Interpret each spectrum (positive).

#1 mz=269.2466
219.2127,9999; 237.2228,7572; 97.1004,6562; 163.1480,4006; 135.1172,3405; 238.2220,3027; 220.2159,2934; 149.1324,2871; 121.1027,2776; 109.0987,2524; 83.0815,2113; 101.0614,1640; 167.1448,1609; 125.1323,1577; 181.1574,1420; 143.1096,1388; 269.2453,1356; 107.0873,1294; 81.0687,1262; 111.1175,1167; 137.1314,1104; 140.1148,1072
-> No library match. No formula scored well. Low-mass fragments fit 137.1314 C10H17+, 125.1323 C9H17+, 97.1004 C7H13+, 81.0687 C6H9+. RT = 444 s

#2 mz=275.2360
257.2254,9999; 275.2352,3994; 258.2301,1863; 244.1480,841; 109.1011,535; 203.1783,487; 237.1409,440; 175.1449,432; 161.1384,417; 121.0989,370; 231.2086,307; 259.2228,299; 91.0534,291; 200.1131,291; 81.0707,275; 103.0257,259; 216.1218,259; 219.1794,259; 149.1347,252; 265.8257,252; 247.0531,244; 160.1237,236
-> C19H31O+; most likely C19H30O as [M+H]+. No structure assigned. RT = 225 s.
Peak formulas, by exact mass: 109.1011: C8H13+ | 203.1783: C15H23+ | 257.2254: C19H29+ | 275.2352: precursor

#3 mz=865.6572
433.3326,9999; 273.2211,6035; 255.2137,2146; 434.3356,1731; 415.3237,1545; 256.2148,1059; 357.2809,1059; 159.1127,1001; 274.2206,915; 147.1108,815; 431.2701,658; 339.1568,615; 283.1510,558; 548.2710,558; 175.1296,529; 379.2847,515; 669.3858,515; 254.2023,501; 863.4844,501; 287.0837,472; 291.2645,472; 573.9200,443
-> Ion formula probably C54H89O8+. This ion alone may not settle the call. RT = 319 s

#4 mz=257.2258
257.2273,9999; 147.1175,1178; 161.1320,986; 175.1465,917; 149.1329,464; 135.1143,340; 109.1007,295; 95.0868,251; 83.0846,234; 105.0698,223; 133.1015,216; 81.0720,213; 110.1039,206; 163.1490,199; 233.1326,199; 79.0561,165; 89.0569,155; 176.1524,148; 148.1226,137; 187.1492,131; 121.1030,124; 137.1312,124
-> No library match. No formula scored well. Low-mass fragments fit 161.1320 C12H17+, 137.1312 C10H17+, 133.1015 C10H13+, 109.1007 C8H13+, 105.0698 C8H9+, 83.0846 C6H11+. RT = 227 s

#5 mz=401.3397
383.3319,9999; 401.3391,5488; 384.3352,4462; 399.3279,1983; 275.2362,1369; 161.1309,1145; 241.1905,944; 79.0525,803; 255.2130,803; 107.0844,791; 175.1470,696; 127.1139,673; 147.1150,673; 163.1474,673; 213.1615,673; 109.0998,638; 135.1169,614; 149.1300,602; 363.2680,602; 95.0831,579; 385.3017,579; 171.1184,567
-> The ion is C27H45O2+. RT = 268 s

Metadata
Organism or sample type: Homo sapiens
Acquired on: maXis
Method: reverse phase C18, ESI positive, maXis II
Extract: methanol-water (1:1)
Clinical group: healthy
Material: feces
Dataset: twin study
Keywords: fecal, NAFLD, twins
